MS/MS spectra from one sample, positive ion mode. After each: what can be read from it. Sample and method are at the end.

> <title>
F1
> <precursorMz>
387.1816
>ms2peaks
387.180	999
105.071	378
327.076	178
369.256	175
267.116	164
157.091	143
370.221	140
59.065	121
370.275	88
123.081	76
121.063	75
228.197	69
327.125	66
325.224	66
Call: Tentatively Cc1ccc(C2OC3COC(c4ccc(C)cc4)OC3C(C(O)CO)O2)cc1 (C22H26O6, [M+H]+). Retention time: 0.5 min.

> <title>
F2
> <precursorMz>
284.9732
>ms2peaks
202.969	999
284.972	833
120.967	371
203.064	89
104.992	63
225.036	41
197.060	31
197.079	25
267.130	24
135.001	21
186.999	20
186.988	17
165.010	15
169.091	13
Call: Likely inorganic or metal-containing ion. Retention time: 0.4 min.

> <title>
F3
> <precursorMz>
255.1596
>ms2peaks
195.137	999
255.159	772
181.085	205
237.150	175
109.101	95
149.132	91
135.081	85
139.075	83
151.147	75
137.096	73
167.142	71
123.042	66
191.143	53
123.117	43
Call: The ion is C14H23O4+. This ion alone may not settle the call. Retention time: 0.4 min.

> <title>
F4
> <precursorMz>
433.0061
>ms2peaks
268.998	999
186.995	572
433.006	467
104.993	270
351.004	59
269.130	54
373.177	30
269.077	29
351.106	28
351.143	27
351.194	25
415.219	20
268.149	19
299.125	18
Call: Reads as salt cluster ion (C10H15O10Na6+). Retention time: 0.4 min.

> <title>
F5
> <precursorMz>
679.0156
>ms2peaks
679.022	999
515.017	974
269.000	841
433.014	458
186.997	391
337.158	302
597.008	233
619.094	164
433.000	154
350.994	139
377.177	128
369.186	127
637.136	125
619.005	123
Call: Reads as salt cluster ion (C16H24O16Na9+). A better scan would help confirm this. Retention time: 0.4 min.

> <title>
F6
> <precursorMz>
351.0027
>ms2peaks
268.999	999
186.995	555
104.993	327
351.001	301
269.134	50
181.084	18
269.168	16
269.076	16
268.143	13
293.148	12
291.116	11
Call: Reads as salt cluster ion (C8H12O8Na5+). Retention time: 0.4 min.

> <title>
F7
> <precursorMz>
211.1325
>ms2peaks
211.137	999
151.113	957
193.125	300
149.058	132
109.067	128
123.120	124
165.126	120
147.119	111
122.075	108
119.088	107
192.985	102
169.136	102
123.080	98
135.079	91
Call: Unknown. Retention time: 0.5 min.

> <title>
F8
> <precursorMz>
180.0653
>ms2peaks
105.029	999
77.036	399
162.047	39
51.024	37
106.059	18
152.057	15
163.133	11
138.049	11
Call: The ion is C9H10NO3+. A better scan would help confirm this. Some main peaks are unassigned, so the spectrum may be mixed. Retention time: 0.3 min.

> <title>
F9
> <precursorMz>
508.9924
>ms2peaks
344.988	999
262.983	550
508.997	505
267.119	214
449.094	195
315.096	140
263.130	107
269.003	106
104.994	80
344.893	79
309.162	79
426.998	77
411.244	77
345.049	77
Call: Likely inorganic or metal-containing ion. A better scan would help confirm this. Retention time: 0.4 min.

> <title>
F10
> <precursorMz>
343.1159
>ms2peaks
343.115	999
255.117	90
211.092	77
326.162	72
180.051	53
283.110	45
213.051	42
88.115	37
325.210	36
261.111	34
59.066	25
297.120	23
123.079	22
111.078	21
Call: Best ion formula, uncertain: C17H20NaO6+. A better scan would help confirm this. Retention time: 0.4 min.

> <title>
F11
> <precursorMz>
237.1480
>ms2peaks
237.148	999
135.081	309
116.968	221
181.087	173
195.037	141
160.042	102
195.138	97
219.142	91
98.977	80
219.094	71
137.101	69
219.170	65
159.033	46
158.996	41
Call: The ion is C14H21O3+. Retention time: 0.5 min.

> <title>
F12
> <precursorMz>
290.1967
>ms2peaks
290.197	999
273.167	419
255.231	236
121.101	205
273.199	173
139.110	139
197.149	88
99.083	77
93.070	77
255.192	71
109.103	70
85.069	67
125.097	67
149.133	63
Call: Low-mass fragments fit 149.133 C11H17+. Retention time: 0.5 min.

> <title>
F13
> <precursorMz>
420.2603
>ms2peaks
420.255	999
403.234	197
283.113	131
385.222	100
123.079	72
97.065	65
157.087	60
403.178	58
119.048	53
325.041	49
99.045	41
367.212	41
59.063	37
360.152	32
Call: Losses from the precursor: NH3 to 403.234. Low-mass fragments fit 157.087 C8H13O3+, 99.045 C5H7O2+. Retention time: 0.5 min.

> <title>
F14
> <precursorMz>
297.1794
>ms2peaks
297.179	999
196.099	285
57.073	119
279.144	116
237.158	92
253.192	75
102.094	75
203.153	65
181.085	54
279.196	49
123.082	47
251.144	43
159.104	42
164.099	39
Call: Losses from the precursor: C2H4O2 to 237.158. Retention time: 0.5 min.

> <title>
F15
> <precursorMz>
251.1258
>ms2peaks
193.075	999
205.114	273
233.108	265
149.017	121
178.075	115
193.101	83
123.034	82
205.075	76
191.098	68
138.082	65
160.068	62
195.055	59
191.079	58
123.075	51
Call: Best ion formula, uncertain: C12H20NaO4+. A better scan would help confirm this. Retention time: 0.4 min.

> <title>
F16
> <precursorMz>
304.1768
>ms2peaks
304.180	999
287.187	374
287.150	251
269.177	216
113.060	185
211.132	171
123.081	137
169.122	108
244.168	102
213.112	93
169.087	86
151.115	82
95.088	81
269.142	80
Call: Losses from the precursor: NH3 to 287.150. Low-mass fragments fit 123.081 C8H11O+. Retention time: 0.5 min.

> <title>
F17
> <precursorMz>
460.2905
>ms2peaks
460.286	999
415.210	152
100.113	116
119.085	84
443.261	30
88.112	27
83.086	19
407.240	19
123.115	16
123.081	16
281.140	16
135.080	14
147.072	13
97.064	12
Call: Low-mass fragments fit 123.081 C8H11O+, 119.085 C9H11+, 100.113 C6H14N+, 88.112 C5H14N+, 83.086 C6H11+. Retention time: 0.6 min.

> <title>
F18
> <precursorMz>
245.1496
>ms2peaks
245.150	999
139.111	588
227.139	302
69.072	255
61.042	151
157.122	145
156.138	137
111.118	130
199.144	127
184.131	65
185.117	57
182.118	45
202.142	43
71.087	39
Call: Tentatively 2-(carbamoylcarbamoyl)-2-ethyl-3-methylhexanoic acid, CCCC(C)C(CC)(C(=O)O)C(=O)NC(N)=O (C11H20N2O4, [M+H]+). Likely class: Carboxylic acids and derivatives. Retention time: 0.3 min.
Annotated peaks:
- m/z 245.150 C11H21N2O4+ precursor
- m/z 227.139 C11H19N2O3+ (H2O lost)
- m/z 199.144 C10H19N2O2+ (CH2O2 lost)
- m/z 185.117 C10H17O3+ (CH4N2O lost)
- m/z 182.118 C10H16NO2+ (CH5NO2 lost)
- m/z 157.122 C9H17O2+ (C2H4N2O2 lost)
- m/z 156.138 C9H18NO+ (C2H3NO3 lost)
- m/z 139.111 C9H15O+ (C2H6N2O3 lost)
- m/z 111.118 C8H15+ (C3H6N2O4 lost)
Ranked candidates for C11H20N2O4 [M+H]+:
- 65% 2-(carbamoylcarbamoyl)-2-ethyl-3-methylhexanoic acid, CCCC(C)C(CC)(C(=O)O)C(=O)NC(N)=O
- 35% none of these

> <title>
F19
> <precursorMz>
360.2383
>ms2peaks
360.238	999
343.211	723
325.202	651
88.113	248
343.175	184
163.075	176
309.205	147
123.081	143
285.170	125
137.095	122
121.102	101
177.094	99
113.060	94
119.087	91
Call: Best ion formula, uncertain: C18H34NO6+. The call may need more than this one scan. Retention time: 0.5 min.
Annotated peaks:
- m/z 360.238 C18H34NO6+ precursor
- m/z 343.211 C18H31O6+ (NH3 lost)
- m/z 325.202 C18H29O5+ (H2O + NH3 lost)
- m/z 285.170 C15H25O5+ (C3H9NO lost)
- m/z 123.081 C8H11O+
- m/z 121.102 C9H13+
- m/z 113.060 C6H9O2+
- m/z 88.113 C5H14N+

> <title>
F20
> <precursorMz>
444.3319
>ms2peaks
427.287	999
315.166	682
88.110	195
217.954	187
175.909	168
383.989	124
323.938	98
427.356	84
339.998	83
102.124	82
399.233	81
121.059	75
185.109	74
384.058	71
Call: Best ion formula, uncertain: C24H46NO6+. A better scan would help confirm this. Retention time: 0.3 min.

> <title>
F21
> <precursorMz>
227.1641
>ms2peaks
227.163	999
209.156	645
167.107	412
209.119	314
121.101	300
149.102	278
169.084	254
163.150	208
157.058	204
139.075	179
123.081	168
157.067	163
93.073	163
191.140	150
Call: The ion is C13H23O3+. Retention time: 0.5 min.

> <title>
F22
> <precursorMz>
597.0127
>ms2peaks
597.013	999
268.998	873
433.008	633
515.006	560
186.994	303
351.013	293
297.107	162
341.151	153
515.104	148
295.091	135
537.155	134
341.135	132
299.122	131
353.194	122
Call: Reads as salt cluster ion (C14H21O14Na8+). A better scan would help confirm this. Retention time: 0.4 min.

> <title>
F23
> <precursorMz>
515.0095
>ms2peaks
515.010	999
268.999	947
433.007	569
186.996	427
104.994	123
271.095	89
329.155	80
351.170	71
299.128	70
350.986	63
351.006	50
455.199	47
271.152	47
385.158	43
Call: Reads as salt cluster ion (C12H18O12Na7+). Retention time: 0.4 min.

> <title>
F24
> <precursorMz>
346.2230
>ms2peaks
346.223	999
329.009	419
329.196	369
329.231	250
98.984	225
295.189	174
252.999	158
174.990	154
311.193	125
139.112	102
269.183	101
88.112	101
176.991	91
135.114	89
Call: Best ion formula, uncertain: C17H32NO6+. The call may need more than this one scan. Retention time: 0.5 min.

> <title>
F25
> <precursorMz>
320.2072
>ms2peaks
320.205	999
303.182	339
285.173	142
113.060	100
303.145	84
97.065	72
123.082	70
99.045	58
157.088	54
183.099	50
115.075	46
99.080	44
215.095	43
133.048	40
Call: Losses from the precursor: NH3 to 303.182. Low-mass fragments fit 113.060 C6H9O2+, 99.045 C5H7O2+. Retention time: 0.5 min.

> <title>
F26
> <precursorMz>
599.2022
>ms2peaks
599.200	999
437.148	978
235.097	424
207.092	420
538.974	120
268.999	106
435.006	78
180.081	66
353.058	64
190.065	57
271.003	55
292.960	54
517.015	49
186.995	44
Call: Best ion formula, uncertain: C28H32ClN6O7+. Likely class: Azoles. Retention time: 0.4 min.
Annotated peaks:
- m/z 599.200 C28H32ClN6O7+ precursor
- m/z 207.092 C14H11N2+
- m/z 190.065 C14H8N+
- m/z 180.081 C13H10N+
Ranked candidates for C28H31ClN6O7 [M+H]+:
- 6% losartan n2-glucuronide, CCCCc1nc(Cl)c(CO)n1Cc1ccc(-c2ccccc2-c2nnn(C3OC(C(=O)O)C(O)C(O)C3O)n2)cc1
- 4% CCCC(OC1OC(CO)C(O)C(O)C1O)c1nc(Cl)c(C=O)n1Cc1ccc(-c2ccccc2-c2nn[nH]n2)cc1 (in silico)
- 90% none of these

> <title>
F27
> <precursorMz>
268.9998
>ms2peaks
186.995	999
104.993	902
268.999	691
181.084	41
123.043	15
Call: Reads as salt cluster ion (C6H9O6Na4+). A better scan would help confirm this. Retention time: 0.4 min.

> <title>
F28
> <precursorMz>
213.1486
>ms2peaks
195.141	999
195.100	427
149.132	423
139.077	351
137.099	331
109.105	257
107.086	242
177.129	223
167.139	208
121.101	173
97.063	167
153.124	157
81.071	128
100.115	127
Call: Losses from the precursor: CH2O2 + H2O to 149.132. Low-mass fragments fit 139.077 C8H11O2+, 107.086 C8H11+. Retention time: 0.5 min.

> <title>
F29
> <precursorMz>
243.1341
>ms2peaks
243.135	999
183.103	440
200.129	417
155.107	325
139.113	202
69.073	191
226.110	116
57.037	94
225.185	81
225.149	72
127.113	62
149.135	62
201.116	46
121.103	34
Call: Losses from the precursor: HNCO to 200.129. Low-mass fragments fit 139.113 C9H15O+, 127.113 C8H15O+. Retention time: 0.5 min.

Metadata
Organism or sample type: Mus musculus
Sample metadata: genotype: db/db; material: plasma; health: diabetic; enos background: +/+
Dataset: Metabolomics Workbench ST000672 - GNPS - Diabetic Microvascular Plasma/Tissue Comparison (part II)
